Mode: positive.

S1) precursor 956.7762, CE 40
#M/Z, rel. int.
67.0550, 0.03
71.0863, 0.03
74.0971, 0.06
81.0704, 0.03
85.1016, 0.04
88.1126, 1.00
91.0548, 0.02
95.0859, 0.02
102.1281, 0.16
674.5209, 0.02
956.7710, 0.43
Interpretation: The ion is C61H104NaO6+. The selected precursor is its M+1 isotope peak. The spectrum may be mixed. It comes off at 16.0 min.

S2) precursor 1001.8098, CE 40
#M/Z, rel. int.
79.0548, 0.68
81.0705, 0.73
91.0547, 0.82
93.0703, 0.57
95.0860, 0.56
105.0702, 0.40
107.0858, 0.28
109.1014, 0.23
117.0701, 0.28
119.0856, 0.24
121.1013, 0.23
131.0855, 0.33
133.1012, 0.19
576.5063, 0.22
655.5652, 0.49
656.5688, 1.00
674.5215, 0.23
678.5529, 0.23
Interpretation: By mass alone: 133.1012 C10H13+, 131.0855 C10H11+, 121.1013 C9H13+, 119.0856 C9H11+, 117.0701 C9H9+, 109.1014 C8H13+, 107.0858 C8H11+, 105.0702 C8H9+, 95.0860 C7H11+, 93.0703 C7H9+, 91.0547 C7H7+, 81.0705 C6H9+, 79.0548 C6H7+. Commonly read as 91.0547 (benzyl or tropylium), though other structures fit. Formula: undetermined. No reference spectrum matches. The spectrum may be mixed. It comes off at 16.0 min.

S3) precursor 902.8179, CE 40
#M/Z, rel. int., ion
67.0550, 1.00, C5H7+
69.0705, 0.39, C5H9+
79.0549, 0.39, C6H7+
81.0704, 0.98, C6H9+
88.1128, 0.33, 
91.0547, 0.79, C7H7+
93.0706, 0.30, C7H9+
95.0859, 0.86, C7H11+
96.0895, 0.33, 
579.5270, 0.62, 
580.5269, 0.56, 
600.5099, 0.28, C39H68O4+•
601.5078, 0.51, C38H67NO4+•
603.5255, 0.31, C38H69NO4+•
604.5361, 0.31, 
605.5412, 0.39, C38H71NO4+•
627.5262, 0.32, 
628.5290, 0.49, 
Interpretation: Ion formula probably C57H108NO6+. The spectrum may be mixed. It comes off at 16.0 min.

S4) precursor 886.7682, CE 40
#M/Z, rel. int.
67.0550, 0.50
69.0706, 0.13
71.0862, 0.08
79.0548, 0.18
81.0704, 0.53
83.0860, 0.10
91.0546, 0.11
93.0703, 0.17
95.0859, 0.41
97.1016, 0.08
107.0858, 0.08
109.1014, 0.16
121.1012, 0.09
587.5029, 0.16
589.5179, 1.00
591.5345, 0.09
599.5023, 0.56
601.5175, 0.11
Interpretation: By mass alone: 121.1012 C9H13+, 109.1014 C8H13+, 107.0858 C8H11+, 97.1016 C7H13+, 95.0859 C7H11+, 93.0703 C7H9+, 91.0546 C7H7+, 83.0860 C6H11+, 81.0704 C6H9+, 79.0548 C6H7+, 71.0862 C5H11+, 69.0706 C5H9+, 67.0550 C5H7+. Formula: undetermined. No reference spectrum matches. The spectrum may be mixed. It comes off at 16.0 min.

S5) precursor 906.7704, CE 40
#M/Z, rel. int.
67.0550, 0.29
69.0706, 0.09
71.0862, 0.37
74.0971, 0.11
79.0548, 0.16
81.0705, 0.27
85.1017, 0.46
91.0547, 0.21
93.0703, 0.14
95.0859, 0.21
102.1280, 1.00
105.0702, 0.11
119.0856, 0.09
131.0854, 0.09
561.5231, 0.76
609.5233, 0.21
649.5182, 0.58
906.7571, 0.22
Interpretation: By mass alone: 131.0854 C10H11+, 119.0856 C9H11+, 105.0702 C8H9+, 102.1280 C6H16N+, 95.0859 C7H11+, 93.0703 C7H9+, 91.0547 C7H7+, 85.1017 C6H13+, 81.0705 C6H9+, 79.0548 C6H7+, 74.0971 C4H12N+, 71.0862 C5H11+, 69.0706 C5H9+, 67.0550 C5H7+. Commonly read as 91.0547 (benzyl or tropylium), though other structures fit. Formula: undetermined. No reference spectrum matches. The spectrum may be mixed. It comes off at 16.1 min.

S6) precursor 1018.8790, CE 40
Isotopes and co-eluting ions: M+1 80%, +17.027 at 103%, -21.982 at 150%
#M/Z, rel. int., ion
79.0551, 0.25, C6H7+
81.0704, 0.28, C6H9+
88.1127, 0.56, 
95.0863, 0.21, C7H11+
102.1283, 1.00, 
113.8865, 0.19, 
139.8285, 0.19, 
199.0131, 0.19, 
205.0702, 0.21, C8H13O6+
786.6681, 0.21, 
Interpretation: Ion formula probably C66H116NO6+. Likely class: Glycerolipids. It comes off at 16.2 min.

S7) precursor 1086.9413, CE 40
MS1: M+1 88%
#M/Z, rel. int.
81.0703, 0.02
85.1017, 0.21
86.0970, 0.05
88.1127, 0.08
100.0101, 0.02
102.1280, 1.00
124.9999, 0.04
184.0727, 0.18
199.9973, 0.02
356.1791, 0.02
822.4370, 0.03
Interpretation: By mass alone: 102.1280 C6H16N+, 88.1127 C5H14N+, 86.0970 C5H12N+, 85.1017 C6H13+. Formula: undetermined. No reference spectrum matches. It comes off at 16.2 min.

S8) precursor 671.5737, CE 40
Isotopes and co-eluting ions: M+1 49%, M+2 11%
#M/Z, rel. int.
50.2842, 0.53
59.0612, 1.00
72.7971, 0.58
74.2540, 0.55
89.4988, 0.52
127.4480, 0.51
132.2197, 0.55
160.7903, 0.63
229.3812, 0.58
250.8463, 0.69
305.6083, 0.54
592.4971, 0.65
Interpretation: The ion is C45H76NaO2+. This ion alone may not settle the call. Some main peaks are unassigned, so the spectrum may be mixed. It comes off at 16.3 min.

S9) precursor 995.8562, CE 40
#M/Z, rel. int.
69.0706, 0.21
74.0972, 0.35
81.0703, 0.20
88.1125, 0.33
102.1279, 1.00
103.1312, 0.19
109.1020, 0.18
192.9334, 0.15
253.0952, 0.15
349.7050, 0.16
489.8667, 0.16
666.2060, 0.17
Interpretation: By mass alone: 109.1020 C8H13+, 102.1279 C6H16N+, 88.1125 C5H14N+, 81.0703 C6H9+, 74.0972 C4H12N+, 69.0706 C5H9+. Formula: undetermined. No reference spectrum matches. The spectrum may be mixed. It comes off at 16.3 min.

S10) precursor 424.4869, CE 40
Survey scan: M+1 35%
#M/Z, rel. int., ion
55.0548, 0.01, C4H7+
57.0707, 0.07, C4H9+
60.0816, 0.02, C3H10N+
61.9660, 0.01, 
71.0860, 0.03, C5H11+
85.1017, 0.01, C6H13+
88.1125, 0.05, C5H14N+
89.0601, 0.04, 
102.1281, 0.02, C6H16N+
133.0856, 0.02, 
228.2668, 0.05, 
239.1487, 0.04, 
424.4860, 1.00, C29H62N+ (precursor)
Interpretation: Ion formula probably C29H62N+. A better scan would help confirm this. It comes off at 16.3 min.

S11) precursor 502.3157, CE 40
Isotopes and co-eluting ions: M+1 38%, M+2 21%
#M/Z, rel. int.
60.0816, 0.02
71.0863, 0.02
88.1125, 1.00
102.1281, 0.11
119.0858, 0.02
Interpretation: Ion formula probably C29H44NO6+. The call may need more than this one scan. It comes off at 16.3 min.

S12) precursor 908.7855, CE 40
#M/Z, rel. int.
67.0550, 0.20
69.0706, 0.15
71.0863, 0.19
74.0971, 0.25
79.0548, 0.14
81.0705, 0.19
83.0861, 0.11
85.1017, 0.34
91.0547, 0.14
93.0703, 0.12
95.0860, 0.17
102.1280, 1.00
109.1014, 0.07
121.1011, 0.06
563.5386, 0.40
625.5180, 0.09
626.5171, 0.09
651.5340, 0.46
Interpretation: By mass alone: 121.1011 C9H13+, 109.1014 C8H13+, 102.1280 C6H16N+, 95.0860 C7H11+, 93.0703 C7H9+, 91.0547 C7H7+, 85.1017 C6H13+, 83.0861 C6H11+, 81.0705 C6H9+, 79.0548 C6H7+, 74.0971 C4H12N+, 71.0863 C5H11+, 69.0706 C5H9+, 67.0550 C5H7+. Formula: undetermined. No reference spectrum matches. The spectrum may be mixed. It comes off at 16.3 min.

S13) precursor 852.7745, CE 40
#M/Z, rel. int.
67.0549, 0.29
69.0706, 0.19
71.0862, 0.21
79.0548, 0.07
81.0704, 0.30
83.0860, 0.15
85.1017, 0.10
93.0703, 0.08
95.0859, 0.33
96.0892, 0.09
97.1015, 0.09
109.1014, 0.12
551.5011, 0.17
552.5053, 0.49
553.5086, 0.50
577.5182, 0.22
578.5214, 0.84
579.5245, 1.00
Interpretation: By mass alone: 109.1014 C8H13+, 97.1015 C7H13+, 95.0859 C7H11+, 93.0703 C7H9+, 85.1017 C6H13+, 83.0860 C6H11+, 81.0704 C6H9+, 79.0548 C6H7+, 71.0862 C5H11+, 69.0706 C5H9+, 67.0549 C5H7+. Formula: undetermined. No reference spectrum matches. The spectrum may be mixed. It comes off at 16.4 min.

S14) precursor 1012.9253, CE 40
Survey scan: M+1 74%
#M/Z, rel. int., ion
85.1017, 0.17, C6H13+
102.1280, 1.00, 
Interpretation: Ion formula probably C65H122NO6+. Likely class: Glycerolipids. It comes off at 16.4 min.

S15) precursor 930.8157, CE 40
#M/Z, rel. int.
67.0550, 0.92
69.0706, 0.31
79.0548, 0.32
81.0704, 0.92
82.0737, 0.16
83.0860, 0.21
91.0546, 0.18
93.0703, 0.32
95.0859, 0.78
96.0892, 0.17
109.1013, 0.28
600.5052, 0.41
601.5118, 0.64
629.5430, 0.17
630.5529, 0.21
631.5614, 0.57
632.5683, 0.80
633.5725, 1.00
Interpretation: By mass alone: 109.1013 C8H13+, 95.0859 C7H11+, 93.0703 C7H9+, 91.0546 C7H7+, 83.0860 C6H11+, 81.0704 C6H9+, 79.0548 C6H7+, 69.0706 C5H9+, 67.0550 C5H7+. Commonly read as 91.0546 (benzyl or tropylium), though other structures fit. Formula: undetermined. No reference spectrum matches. The spectrum may be mixed. It comes off at 16.4 min.

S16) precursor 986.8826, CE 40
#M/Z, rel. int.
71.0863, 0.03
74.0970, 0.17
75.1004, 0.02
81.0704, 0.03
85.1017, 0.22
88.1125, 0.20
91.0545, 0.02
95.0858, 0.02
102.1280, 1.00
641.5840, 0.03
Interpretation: By mass alone: 102.1280 C6H16N+, 88.1125 C5H14N+, 85.1017 C6H13+, 74.0970 C4H12N+. Formula: undetermined. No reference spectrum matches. The spectrum may be mixed. It comes off at 16.5 min.

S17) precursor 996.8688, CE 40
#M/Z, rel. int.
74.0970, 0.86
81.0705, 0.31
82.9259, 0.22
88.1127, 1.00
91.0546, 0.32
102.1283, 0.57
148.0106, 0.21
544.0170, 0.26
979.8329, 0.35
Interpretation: By mass alone: 102.1283 C6H16N+, 91.0546 C7H7+, 88.1127 C5H14N+, 81.0705 C6H9+, 74.0970 C4H12N+. Commonly read as 91.0546 (benzyl or tropylium), though other structures fit. Formula: undetermined. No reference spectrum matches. The spectrum may be mixed. It comes off at 16.5 min.

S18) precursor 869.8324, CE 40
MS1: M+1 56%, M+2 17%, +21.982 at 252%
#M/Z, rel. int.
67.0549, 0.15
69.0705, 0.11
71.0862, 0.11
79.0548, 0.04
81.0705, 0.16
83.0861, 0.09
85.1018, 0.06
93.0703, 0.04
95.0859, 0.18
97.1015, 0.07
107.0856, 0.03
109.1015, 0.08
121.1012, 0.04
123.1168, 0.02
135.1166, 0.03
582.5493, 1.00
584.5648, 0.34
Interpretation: By mass alone: 109.1015 C8H13+, 97.1015 C7H13+, 95.0859 C7H11+, 85.1018 C6H13+, 83.0861 C6H11+, 81.0705 C6H9+, 71.0862 C5H11+, 69.0705 C5H9+, 67.0549 C5H7+. Formula: undetermined. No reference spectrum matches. It comes off at 16.5 min.

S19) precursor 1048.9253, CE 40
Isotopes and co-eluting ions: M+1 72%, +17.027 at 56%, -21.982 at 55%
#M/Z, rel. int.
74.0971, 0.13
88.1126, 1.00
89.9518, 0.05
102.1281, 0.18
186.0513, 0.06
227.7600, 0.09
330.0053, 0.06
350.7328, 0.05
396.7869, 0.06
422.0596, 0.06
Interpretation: By mass alone: 102.1281 C6H16N+, 88.1126 C5H14N+, 74.0971 C4H12N+. Formula: undetermined. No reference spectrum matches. It comes off at 16.5 min.

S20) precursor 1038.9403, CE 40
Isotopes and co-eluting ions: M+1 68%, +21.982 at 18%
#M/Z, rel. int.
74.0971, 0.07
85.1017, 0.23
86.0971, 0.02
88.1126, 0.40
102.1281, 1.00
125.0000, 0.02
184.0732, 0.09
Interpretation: By mass alone: 102.1281 C6H16N+, 88.1126 C5H14N+, 85.1017 C6H13+, 74.0971 C4H12N+. Formula: undetermined. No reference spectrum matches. It comes off at 16.5 min.

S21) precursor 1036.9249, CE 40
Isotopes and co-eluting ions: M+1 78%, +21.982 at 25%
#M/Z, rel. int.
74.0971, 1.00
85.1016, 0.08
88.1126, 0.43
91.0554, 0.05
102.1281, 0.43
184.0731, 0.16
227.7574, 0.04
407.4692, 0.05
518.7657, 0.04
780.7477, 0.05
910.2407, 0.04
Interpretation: By mass alone: 102.1281 C6H16N+, 88.1126 C5H14N+, 85.1016 C6H13+, 74.0971 C4H12N+. Formula: undetermined. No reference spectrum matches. It comes off at 16.5 min.

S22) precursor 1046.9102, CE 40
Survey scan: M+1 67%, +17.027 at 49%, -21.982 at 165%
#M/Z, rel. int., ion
72.9384, 0.25, 
81.0704, 0.31, C6H9+
88.1126, 0.50, 
91.0546, 0.32, C7H7+
95.0857, 0.27, C7H11+
102.1279, 1.00, 
113.9619, 0.25, 
152.1448, 0.30, C10H18N+
370.2511, 0.28, C24H34O3+•
1046.9178, 0.42, C68H120NO6+ (precursor)
Interpretation: Ion formula probably C68H120NO6+. It comes off at 16.5 min.

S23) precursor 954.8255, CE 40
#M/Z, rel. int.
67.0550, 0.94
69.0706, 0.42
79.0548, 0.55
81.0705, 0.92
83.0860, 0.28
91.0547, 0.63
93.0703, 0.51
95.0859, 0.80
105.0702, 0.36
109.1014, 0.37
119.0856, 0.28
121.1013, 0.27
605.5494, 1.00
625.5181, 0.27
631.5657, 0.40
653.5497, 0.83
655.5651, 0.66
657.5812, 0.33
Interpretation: By mass alone: 121.1013 C9H13+, 119.0856 C9H11+, 109.1014 C8H13+, 105.0702 C8H9+, 95.0859 C7H11+, 93.0703 C7H9+, 91.0547 C7H7+, 83.0860 C6H11+, 81.0705 C6H9+, 79.0548 C6H7+, 69.0706 C5H9+, 67.0550 C5H7+. Commonly read as 91.0547 (benzyl or tropylium), though other structures fit. Formula: undetermined. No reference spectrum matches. The spectrum may be mixed. It comes off at 16.5 min.

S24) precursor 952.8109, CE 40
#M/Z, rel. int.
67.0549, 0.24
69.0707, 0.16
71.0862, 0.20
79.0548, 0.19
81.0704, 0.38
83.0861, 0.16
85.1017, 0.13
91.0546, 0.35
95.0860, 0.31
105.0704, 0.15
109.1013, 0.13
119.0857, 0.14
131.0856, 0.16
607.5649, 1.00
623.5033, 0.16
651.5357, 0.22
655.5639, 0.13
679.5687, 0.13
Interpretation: By mass alone: 131.0856 C10H11+, 119.0857 C9H11+, 109.1013 C8H13+, 105.0704 C8H9+, 95.0860 C7H11+, 91.0546 C7H7+, 85.1017 C6H13+, 83.0861 C6H11+, 81.0704 C6H9+, 79.0548 C6H7+, 71.0862 C5H11+, 69.0707 C5H9+, 67.0549 C5H7+. Commonly read as 91.0546 (benzyl or tropylium), though other structures fit. Formula: undetermined. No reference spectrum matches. The spectrum may be mixed. It comes off at 16.5 min.

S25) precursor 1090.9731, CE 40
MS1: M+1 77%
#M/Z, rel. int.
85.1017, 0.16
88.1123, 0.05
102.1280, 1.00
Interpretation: By mass alone: 102.1280 C6H16N+, 85.1017 C6H13+. Formula: undetermined. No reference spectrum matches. It comes off at 16.6 min.

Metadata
Species: Mus musculus
MS platform: Thermo Q Exactive Plus Orbitrap
Treatment: sham surgery (control)
Genotype: Fgf21 floxed control (wild type)
Time: 3 days post-surgery
Material: heart
Method: positive ion mode, reversed phase C18
Sample: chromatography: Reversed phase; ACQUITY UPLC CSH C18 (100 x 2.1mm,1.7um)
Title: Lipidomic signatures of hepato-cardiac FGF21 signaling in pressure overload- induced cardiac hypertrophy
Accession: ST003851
